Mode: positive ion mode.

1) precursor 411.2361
#1 71.049 ... 10 C4H7O+
#2 81.070 ... 15 C6H9+
#3 89.099 ... 6
#4 93.070 ... 14 C7H9+
#5 93.076 ... 7
#6 95.049 ... 31 C6H7O+
#7 99.044 ... 13 C5H7O2+
#8 99.080 ... 8 C6H11O+
#9 107.085 ... 20 C8H11+
#10 109.065 ... 14 C7H9O+
#11 109.101 ... 16 C8H13+
#12 123.042 ... 10
#13 123.080 ... 11 C8H11O+
#14 124.908 ... 8
#15 125.060 ... 9 C7H9O2+
#16 125.096 ... 33 C8H13O+
#17 135.080 ... 10 C9H11O+
#18 137.095 ... 9 C9H13O+
#19 151.075 ... 13 C9H11O2+
#20 163.112 ... 12 C11H15O+
#21 165.795 ... 8
#22 167.070 ... 14 C9H11O3+
#23 167.107 ... 11 C10H15O2+
#24 181.122 ... 8 C11H17O2+
#25 290.026 ... 8
#26 375.217 ... 9 C22H31O5+ (2 H2O lost)
#27 411.237 ... 100 precursor
ID: Best ion formula, uncertain: C22H35O7+. Confidence 0.67. tR 3.7 min.
Possible structures for C22H34O7 [M+H]+ (probability): Botcinin K, CCCCCC=CC(=O)OC1C(C)C2OC(=O)C(C)C(O)C2(C)OC1(C)C(C)=O 0.07; CC(O)C(C)C1OC1CC1COC(CC(=O)CC(=O)C2=CCCCC2)C(O)C1O 0.04; something else 0.89

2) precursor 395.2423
#1 69.034 ... 15 C4H5O+
#2 71.049 ... 23 C4H7O+
#3 81.070 ... 24 C6H9+
#4 95.049 ... 47 C6H7O+
#5 95.085 ... 25 C7H11+
#6 99.044 ... 52 C5H7O2+
#7 99.080 ... 16 C6H11O+
#8 107.085 ... 47 C8H11+
#9 109.065 ... 19 C7H9O+
#10 109.101 ... 25 C8H13+
#11 111.080 ... 18 C7H11O+
#12 121.101 ... 21 C9H13+
#13 123.080 ... 53 C8H11O+
#14 125.096 ... 56 C8H13O+
#15 127.075 ... 20 C7H11O2+
#16 127.112 ... 43 C8H15O+
#17 133.101 ... 39 C10H13+
#18 135.081 ... 25 C9H11O+
#19 137.096 ... 22 C9H13O+
#20 145.101 ... 17 C11H13+
#21 151.076 ... 20 C9H11O2+
#22 155.106 ... 21 C9H15O2+
#23 163.112 ... 16 C11H15O+
#24 179.107 ... 18 C11H15O2+
#25 209.117 ... 45 C12H17O3+ (C10H18O3 lost)
#26 359.223 ... 20 C22H31O4+ (2 H2O lost)
#27 377.193 ... 40
#28 395.242 ... 100 precursor
ID: Best ion formula, uncertain: C22H35O6+. Confidence 0.67. tR 3.9 min.

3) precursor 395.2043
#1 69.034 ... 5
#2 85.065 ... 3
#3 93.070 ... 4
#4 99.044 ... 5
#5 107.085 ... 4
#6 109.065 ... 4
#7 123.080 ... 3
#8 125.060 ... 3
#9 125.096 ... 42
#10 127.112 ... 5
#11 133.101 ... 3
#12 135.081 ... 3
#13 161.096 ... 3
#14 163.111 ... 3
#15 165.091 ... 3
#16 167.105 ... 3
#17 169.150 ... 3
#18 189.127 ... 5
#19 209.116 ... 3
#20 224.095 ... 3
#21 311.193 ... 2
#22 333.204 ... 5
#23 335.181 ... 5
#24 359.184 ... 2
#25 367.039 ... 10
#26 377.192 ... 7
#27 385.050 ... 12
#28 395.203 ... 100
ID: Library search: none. Formula candidates: C21H31O7+ 0.49. Small ions: 135.081 C9H11O+, 133.101 C10H13+, 127.112 C8H15O+, 125.096 C8H13O+, 125.060 C7H9O2+, 123.080 C8H11O+, 109.065 C7H9O+, 107.085 C8H11+, 99.044 C5H7O2+, 93.070 C7H9+, 85.065 C5H9O+, 69.034 C4H5O+. tR 3.6 min.

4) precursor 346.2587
#1 55.055 ... 4 C4H7+
#2 60.045 ... 100 C2H6NO+
#3 81.070 ... 4 C6H9+
#4 83.086 ... 4 C6H11+
#5 95.086 ... 4 C7H11+
#6 97.101 ... 7 C7H13+
#7 99.044 ... 4
#8 99.080 ... 7 C6H11O+
#9 119.085 ... 4 C9H11+
#10 125.096 ... 11 C8H13O+
#11 130.122 ... 17 C7H16NO+
#12 142.123 ... 14 C8H16NO+
#13 154.063 ... 6
#14 160.133 ... 11 C8H18NO2+ (C10H18O3 lost)
#15 173.118 ... 8 C9H17O3+ (C9H19NO2 lost)
#16 179.070 ... 4 C10H11O3+ (C8H25NO2 lost)
#17 189.112 ... 6 C9H17O4+ (C9H19NO lost)
#18 191.070 ... 4
#19 196.134 ... 8
#20 211.133 ... 14
#21 214.144 ... 4
#22 315.085 ... 10
#23 319.118 ... 4
#24 328.248 ... 4
#25 346.259 ... 14 precursor
ID: Likely formula C18H35NO5 ([M+H]+, ion C18H36NO5+). A better scan would help confirm this. Confidence 0.70. tR 3.6 min.

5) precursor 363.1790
#1 81.070 ... 54 C6H9+
#2 95.049 ... 60 C6H7O+
#3 95.085 ... 31 C7H11+
#4 99.044 ... 100 C5H7O2+
#5 107.085 ... 30 C8H11+
#6 109.065 ... 87 C7H9O+
#7 109.101 ... 31 C8H13+
#8 111.080 ... 55 C7H11O+
#9 119.085 ... 24 C9H11+
#10 121.101 ... 28 C9H13+
#11 123.080 ... 50 C8H11O+
#12 125.096 ... 31 C8H13O+
#13 127.112 ... 51 C8H15O+
#14 135.080 ... 65 C9H11O+
#15 137.059 ... 25 C8H9O2+
#16 137.096 ... 29 C9H13O+
#17 139.075 ... 29 C8H11O2+
#18 149.096 ... 51 C10H13O+
#19 161.096 ... 60 C11H13O+
#20 163.111 ... 54 C11H15O+
#21 165.090 ... 28 C10H13O2+ (C10H14O4 lost)
#22 195.101 ... 49 C11H15O3+ (C9H12O3 lost)
#23 205.121 ... 32 C13H17O2+ (C7H10O4 lost)
#24 221.117 ... 27 C13H17O3+ (C7H10O3 lost)
#25 249.110 ... 59
#26 273.185 ... 27 C18H25O2+ (C2H2O4 lost)
#27 347.183 ... 55
#28 347.222 ... 29
ID: Likely formula C20H26O6 ([M+H]+, ion C20H27O6+). Confidence 0.84. tR 3.8 min.

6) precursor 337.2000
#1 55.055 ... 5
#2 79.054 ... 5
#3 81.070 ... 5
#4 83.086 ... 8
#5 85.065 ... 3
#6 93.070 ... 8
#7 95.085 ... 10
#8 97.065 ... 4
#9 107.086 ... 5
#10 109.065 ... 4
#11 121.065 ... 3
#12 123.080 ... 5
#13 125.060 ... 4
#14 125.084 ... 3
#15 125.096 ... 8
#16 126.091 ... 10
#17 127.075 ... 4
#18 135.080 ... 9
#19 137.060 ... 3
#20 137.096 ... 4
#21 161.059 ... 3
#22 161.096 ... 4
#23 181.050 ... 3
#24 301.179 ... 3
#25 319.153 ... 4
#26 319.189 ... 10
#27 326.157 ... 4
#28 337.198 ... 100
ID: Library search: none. No formula scored well. Losses from the precursor: H2O to 319.189, 2 H2O to 301.179. Small ions: 135.080 C9H11O+, 127.075 C7H11O2+, 126.091 C7H12NO+, 125.096 C8H13O+, 125.060 C7H9O2+, 123.080 C8H11O+, 121.065 C8H9O+, 109.065 C7H9O+, 107.086 C8H11+, 97.065 C6H9O+, 95.085 C7H11+, 93.070 C7H9+, 85.065 C5H9O+, 83.086 C6H11+, 81.070 C6H9+, 79.054 C6H7+, 55.055 C4H7+. tR 3.9 min.

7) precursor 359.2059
#1 55.055 ... 52 C4H7+
#2 67.055 ... 14 C5H7+
#3 69.070 ... 70 C5H9+
#4 74.060 ... 10
#5 79.054 ... 29 C6H7+
#6 81.070 ... 18 C6H9+
#7 83.086 ... 83 C6H11+
#8 93.070 ... 15 C7H9+
#9 95.049 ... 6 C6H7O+
#10 97.065 ... 28 C6H9O+
#11 97.101 ... 48 C7H13+
#12 107.049 ... 9 C7H7O+
#13 107.085 ... 23 C8H11+
#14 109.065 ... 11 C7H9O+
#15 111.080 ... 31 C7H11O+
#16 115.076 ... 9 C6H11O2+
#17 125.059 ... 34 C7H9O2+
#18 125.096 ... 43 C8H13O+
#19 129.091 ... 15 C7H13O2+
#20 143.070 ... 100 C7H11O3+
#21 153.055 ... 10 C8H9O3+
#22 157.087 ... 12 C8H13O3+
#23 161.081 ... 27 C7H13O4+ (C11H18O3 lost)
#24 175.097 ... 25 C8H15O4+ (C10H16O3 lost)
#25 189.127 ... 9 C13H17O+ (C5H14O6 lost)
#26 231.122 ... 9 C11H19O5+ (C7H12O2 lost)
#27 253.086 ... 15
#28 327.121 ... 22
ID: Likely formula C18H30O7 ([M+H]+, ion C18H31O7+). Confidence 0.82. tR 3.9 min.
Possible structures for C18H30O7 [M+H]+ (probability): 9-[(8-carboxyoctanoyl)oxy]-9-oxononanoic acid, O=C(O)CCCCCCCC(=O)OC(=O)CCCCCCCC(=O)O 0.13; something else 0.87

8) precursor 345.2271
#1 55.055 ... 55 C4H7+
#2 67.055 ... 16 C5H7+
#3 69.070 ... 18 C5H9+
#4 79.054 ... 18 C6H7+
#5 81.070 ... 18 C6H9+
#6 83.086 ... 100 C6H11+
#7 93.070 ... 23 C7H9+
#8 95.085 ... 6 C7H11+
#9 97.101 ... 42 C7H13+
#10 105.070 ... 4 C8H9+
#11 107.086 ... 23 C8H11+
#12 109.064 ... 5 C7H9O+
#13 111.080 ... 42 C7H11O+
#14 119.085 ... 4
#15 123.080 ... 5 C8H11O+
#16 125.096 ... 40 C8H13O+
#17 129.091 ... 19 C7H13O2+
#18 131.049 ... 6 C9H7O+
#19 137.060 ... 5 C8H9O2+
#20 147.080 ... 4
#21 147.116 ... 4
#22 175.075 ... 6 C11H11O2+ (C7H22O4 lost)
#23 177.091 ... 6 C11H13O2+ (C7H20O4 lost)
#24 182.053 ... 4
#25 191.069 ... 12
#26 217.143 ... 38 C11H21O4+ (C7H12O2 lost)
#27 313.107 ... 13
#28 327.158 ... 4
ID: Best ion formula, uncertain: C18H33O6+. tR 3.9 min.

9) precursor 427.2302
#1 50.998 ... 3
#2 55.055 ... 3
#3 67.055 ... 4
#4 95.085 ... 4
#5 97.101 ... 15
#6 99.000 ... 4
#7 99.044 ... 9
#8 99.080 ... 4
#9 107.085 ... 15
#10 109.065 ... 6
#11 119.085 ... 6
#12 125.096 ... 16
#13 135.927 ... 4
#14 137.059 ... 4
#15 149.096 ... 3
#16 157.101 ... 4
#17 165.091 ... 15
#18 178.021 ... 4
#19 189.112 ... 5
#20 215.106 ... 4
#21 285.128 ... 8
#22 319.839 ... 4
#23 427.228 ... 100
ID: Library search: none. No formula scored well. Small ions: 157.101 C12H13+, 149.096 C10H13O+, 125.096 C8H13O+, 119.085 C9H11+, 109.065 C7H9O+, 107.085 C8H11+, 99.080 C6H11O+, 99.044 C5H7O2+, 97.101 C7H13+, 95.085 C7H11+, 55.055 C4H7+. tR 3.9 min.

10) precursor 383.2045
#1 59.050 ... 8 C3H7O+
#2 67.055 ... 7 C5H7+
#3 80.023 ... 8
#4 85.065 ... 5 C5H9O+
#5 93.070 ... 6 C7H9+
#6 95.085 ... 17 C7H11+
#7 99.044 ... 26 C5H7O2+
#8 101.060 ... 14 C5H9O2+
#9 107.085 ... 17 C8H11+
#10 109.065 ... 8 C7H9O+
#11 111.080 ... 8 C7H11O+
#12 119.085 ... 6 C9H11+
#13 121.101 ... 6 C9H13+
#14 123.041 ... 100 C5H8NaO2+
#15 123.080 ... 9 C8H11O+
#16 125.096 ... 8 C8H13O+
#17 135.080 ... 8 C9H11O+
#18 139.075 ... 18 C8H11O2+
#19 153.090 ... 6 C9H13O2+
#20 163.111 ... 6 C11H15O+
#21 167.069 ... 24
#22 195.101 ... 6 C11H15O3+ (C7H17NaO4 lost)
#23 207.100 ... 6
#24 290.211 ... 52
#25 291.216 ... 16
#26 308.222 ... 9
#27 365.193 ... 9 C18H30NaO6+ (H2O lost)
#28 383.203 ... 80 precursor
ID: Best ion formula, uncertain: C18H32NaO7+. This spectrum alone may not be enough to confirm it. Confidence 0.52. tR 3.8 min.
Possible structures for C18H32O7 [M+Na]+ (probability): Tributyl citrate, CCCCOC(=O)CC(O)(CC(=O)OCCCC)C(=O)OCCCC 0.36; something else 0.64

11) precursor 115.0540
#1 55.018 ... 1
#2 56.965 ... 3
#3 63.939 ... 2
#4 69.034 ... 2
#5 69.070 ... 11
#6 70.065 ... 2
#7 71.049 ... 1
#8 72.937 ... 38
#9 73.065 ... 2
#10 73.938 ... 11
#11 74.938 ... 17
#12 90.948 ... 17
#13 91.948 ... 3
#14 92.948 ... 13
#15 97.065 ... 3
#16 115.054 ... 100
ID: Ion formula C9H7+; adduct and structure open. This ion alone may not settle the call. Much of the strong signal is not assigned to this ion. tR 3.9 min.

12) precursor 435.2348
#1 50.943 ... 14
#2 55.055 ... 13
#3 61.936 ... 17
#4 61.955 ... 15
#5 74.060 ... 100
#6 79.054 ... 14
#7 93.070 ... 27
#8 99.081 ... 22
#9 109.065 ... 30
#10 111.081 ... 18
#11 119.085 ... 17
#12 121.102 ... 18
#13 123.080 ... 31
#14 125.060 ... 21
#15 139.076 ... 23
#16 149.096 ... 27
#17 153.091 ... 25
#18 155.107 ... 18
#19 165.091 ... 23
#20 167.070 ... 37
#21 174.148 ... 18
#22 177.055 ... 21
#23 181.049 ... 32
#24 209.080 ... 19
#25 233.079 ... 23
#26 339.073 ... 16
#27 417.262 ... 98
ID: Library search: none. No formula scored well. Small ions: 174.148 C9H20NO2+, 155.107 C9H15O2+, 153.091 C9H13O2+, 149.096 C10H13O+, 139.076 C8H11O2+, 125.060 C7H9O2+, 121.102 C9H13+, 119.085 C9H11+, 111.081 C7H11O+, 109.065 C7H9O+, 99.081 C6H11O+, 93.070 C7H9+, 79.054 C6H7+, 74.060 C3H8NO+. tR 3.7 min.

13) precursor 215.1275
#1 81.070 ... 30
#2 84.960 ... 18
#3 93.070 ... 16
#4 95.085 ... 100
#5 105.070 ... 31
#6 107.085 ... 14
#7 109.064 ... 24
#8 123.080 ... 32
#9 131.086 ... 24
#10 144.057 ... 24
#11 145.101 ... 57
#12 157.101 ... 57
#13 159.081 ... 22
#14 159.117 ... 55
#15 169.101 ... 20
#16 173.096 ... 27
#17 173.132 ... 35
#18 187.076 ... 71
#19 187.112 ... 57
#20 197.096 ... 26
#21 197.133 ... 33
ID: Ion formula C11H19O4+; adduct and structure open. A better scan would help confirm this. tR 3.7 min.

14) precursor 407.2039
#1 95.049 ... 2
#2 99.044 ... 3 C5H7O2+
#3 107.049 ... 3 C7H7O+
#4 107.085 ... 4 C8H11+
#5 109.064 ... 3
#6 123.080 ... 6 C8H11O+
#7 125.060 ... 2
#8 125.096 ... 5 C8H13O+
#9 153.091 ... 2
#10 155.106 ... 2
#11 161.096 ... 2
#12 163.111 ... 3 C11H15O+
#13 167.067 ... 5 C7H12NaO3+
#14 233.114 ... 6 C12H18NaO3+ (C8H14O4 lost)
#15 251.125 ... 72 C12H20NaO4+ (C8H12O3 lost)
#16 252.127 ... 5
#17 293.135 ... 13 C14H22NaO5+ (C6H10O2 lost)
#18 309.165 ... 2
#19 389.192 ... 8 C20H30NaO6+ (H2O lost)
#20 407.202 ... 100 precursor
ID: Best ion formula, uncertain: C20H32NaO7+. Confidence 0.61. tR 3.9 min.

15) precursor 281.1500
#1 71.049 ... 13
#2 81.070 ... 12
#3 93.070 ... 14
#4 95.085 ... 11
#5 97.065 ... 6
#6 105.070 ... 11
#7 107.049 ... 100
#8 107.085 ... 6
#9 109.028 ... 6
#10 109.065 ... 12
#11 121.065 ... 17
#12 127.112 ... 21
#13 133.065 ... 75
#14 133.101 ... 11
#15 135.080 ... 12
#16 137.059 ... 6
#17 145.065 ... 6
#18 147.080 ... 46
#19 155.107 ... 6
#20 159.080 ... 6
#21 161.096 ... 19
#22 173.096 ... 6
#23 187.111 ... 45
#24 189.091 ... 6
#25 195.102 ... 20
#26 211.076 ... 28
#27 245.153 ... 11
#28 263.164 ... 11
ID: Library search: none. No formula scored well. Small ions: 155.107 C9H15O2+, 135.080 C9H11O+, 133.101 C10H13+, 127.112 C8H15O+, 121.065 C8H9O+, 109.065 C7H9O+, 109.028 C6H5O2+, 107.085 C8H11+, 107.049 C7H7O+, 105.070 C8H9+, 97.065 C6H9O+, 95.085 C7H11+, 93.070 C7H9+, 81.070 C6H9+, 71.049 C4H7O+. tR 3.9 min.

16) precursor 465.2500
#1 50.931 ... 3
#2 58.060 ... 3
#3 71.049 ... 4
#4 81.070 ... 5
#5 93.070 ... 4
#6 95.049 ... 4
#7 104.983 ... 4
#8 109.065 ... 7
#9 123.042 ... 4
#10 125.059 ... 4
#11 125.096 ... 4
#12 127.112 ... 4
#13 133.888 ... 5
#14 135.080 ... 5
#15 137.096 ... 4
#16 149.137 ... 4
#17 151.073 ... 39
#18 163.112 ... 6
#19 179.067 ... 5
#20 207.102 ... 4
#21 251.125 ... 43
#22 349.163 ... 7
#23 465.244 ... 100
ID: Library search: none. No formula scored well. Small ions: 163.112 C11H15O+, 137.096 C9H13O+, 127.112 C8H15O+, 125.096 C8H13O+, 125.059 C7H9O2+, 109.065 C7H9O+, 95.049 C6H7O+, 93.070 C7H9+, 81.070 C6H9+, 71.049 C4H7O+. tR 3.8 min.

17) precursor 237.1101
#1 69.034 ... 2 C4H5O+ (C7H13NaO3 lost)
#2 81.070 ... 3 C6H9+ (C5H9NaO4 lost)
#3 93.070 ... 3 C7H9+ (C4H9NaO4 lost)
#4 95.049 ... 8 C6H7O+ (C5H11NaO3 lost)
#5 95.085 ... 3 C7H11+ (C4H7NaO4 lost)
#6 99.080 ... 2 C6H11O+ (C5H7NaO3 lost)
#7 105.070 ... 3 C8H9+ (C3H9NaO4 lost)
#8 107.085 ... 6 C8H11+ (C3H7NaO4 lost)
#9 109.065 ... 12 C7H9O+ (C4H9NaO3 lost)
#10 119.085 ... 3 C9H11+ (C2H7NaO4 lost)
#11 121.065 ... 3 C8H9O+ (C3H9NaO3 lost)
#12 123.080 ... 5 C8H11O+ (C3H7NaO3 lost)
#13 135.080 ... 3 C9H11O+ (C2H7NaO3 lost)
#14 139.075 ... 9 C8H11O2+ (C3H7NaO2 lost)
#15 141.091 ... 7 C8H13O2+ (C3H5NaO2 lost)
#16 149.060 ... 2 C9H9O2+ (C2H9NaO2 lost)
#17 149.096 ... 3 C10H13O+ (CH5NaO3 lost)
#18 150.091 ... 3
#19 151.075 ... 8 C9H11O2+ (C2H7NaO2 lost)
#20 173.132 ... 2
#21 177.091 ... 6 C11H13O2+ (H5NaO2 lost)
#22 177.128 ... 3
#23 191.106 ... 5
#24 192.138 ... 3
#25 219.102 ... 9
#26 219.138 ... 6
#27 220.133 ... 7
#28 237.110 ... 100 precursor
ID: Best ion formula, uncertain: C11H18NaO4+. A better scan would help confirm this. Confidence 0.74. tR 3.7 min.

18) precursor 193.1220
#1 71.049 ... 12 C4H7O+ (C8H10O lost)
#2 79.054 ... 18 C6H7+ (C6H10O2 lost)
#3 81.070 ... 10 C6H9+ (C6H8O2 lost)
#4 91.054 ... 20 C7H7+ (C5H10O2 lost)
#5 93.070 ... 27 C7H9+ (C5H8O2 lost)
#6 95.049 ... 20 C6H7O+ (C6H10O lost)
#7 95.086 ... 18 C7H11+ (C5H6O2 lost)
#8 105.070 ... 90 C8H9+ (C4H8O2 lost)
#9 107.085 ... 74 C8H11+ (C4H6O2 lost)
#10 109.065 ... 19 C7H9O+ (C5H8O lost)
#11 109.101 ... 11 C8H13+ (C4H4O2 lost)
#12 119.086 ... 30 C9H11+ (C3H6O2 lost)
#13 123.080 ... 15 C8H11O+ (C4H6O lost)
#14 133.065 ... 63 C9H9O+ (C3H8O lost)
#15 133.101 ... 52 C10H13+ (C2H4O2 lost)
#16 135.044 ... 34 C8H7O2+ (C4H10 lost)
#17 135.080 ... 29 C9H11O+ (C3H6O lost)
#18 135.117 ... 12 C10H15+ (C2H2O2 lost)
#19 147.081 ... 19 C10H11O+ (C2H6O lost)
#20 147.116 ... 27 C11H15+ (CH2O2 lost)
#21 151.075 ... 10 C9H11O2+ (C3H6 lost)
#22 151.112 ... 16 C10H15O+ (C2H2O lost)
#23 161.059 ... 49
#24 165.091 ... 17 C10H13O2+ (C2H4 lost)
#25 165.127 ... 14 C11H17O+ (CO lost)
#26 175.112 ... 16 C12H15O+ (H2O lost)
#27 175.148 ... 22
#28 193.122 ... 100 precursor
ID: [M+H-H2O]+ of C12H18O3; probably Jasmonic acid, CCC=CCC1C(=O)CCC1CC(=O)O or a near isomer. Confidence 0.76. tR 3.9 min.
Possible structures for C12H18O3 [M+H-H2O]+ (probability): Jasmonic acid, CCC=CCC1C(=O)CCC1CC(=O)O 0.32; something else 0.68

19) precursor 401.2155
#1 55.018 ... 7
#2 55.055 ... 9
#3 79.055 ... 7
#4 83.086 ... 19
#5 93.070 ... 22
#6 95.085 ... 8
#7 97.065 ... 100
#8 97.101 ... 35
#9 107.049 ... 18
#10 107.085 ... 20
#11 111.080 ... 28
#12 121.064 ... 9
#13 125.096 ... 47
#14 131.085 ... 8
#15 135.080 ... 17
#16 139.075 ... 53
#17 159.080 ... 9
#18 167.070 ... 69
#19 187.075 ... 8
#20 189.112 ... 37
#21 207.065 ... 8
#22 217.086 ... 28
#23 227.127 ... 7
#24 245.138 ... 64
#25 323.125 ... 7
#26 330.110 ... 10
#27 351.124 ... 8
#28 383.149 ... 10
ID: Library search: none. Formula candidates: C20H33O8+ 0.43. Small ions: 167.070 C9H11O3+, 135.080 C9H11O+, 131.085 C10H11+, 125.096 C8H13O+, 121.064 C8H9O+, 111.080 C7H11O+, 107.085 C8H11+, 107.049 C7H7O+, 97.101 C7H13+, 97.065 C6H9O+, 95.085 C7H11+, 93.070 C7H9+, 83.086 C6H11+, 79.055 C6H7+, 55.055 C4H7+, 55.018 C3H3O+. tR 3.8 min.

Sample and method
Organism or sample type: Homo sapiens
Acquired on: Q Exactive
Preparation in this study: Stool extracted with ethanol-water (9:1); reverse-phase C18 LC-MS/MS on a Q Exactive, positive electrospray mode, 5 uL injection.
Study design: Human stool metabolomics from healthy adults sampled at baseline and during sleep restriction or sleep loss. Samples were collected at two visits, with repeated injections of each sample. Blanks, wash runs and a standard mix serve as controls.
Treatment: sleep restriction/sleep loss
Time: visit 2
Method: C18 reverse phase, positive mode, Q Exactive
Material: stool
Extract: ethanol-water (9:1)
Title: ONR Primary - Stool
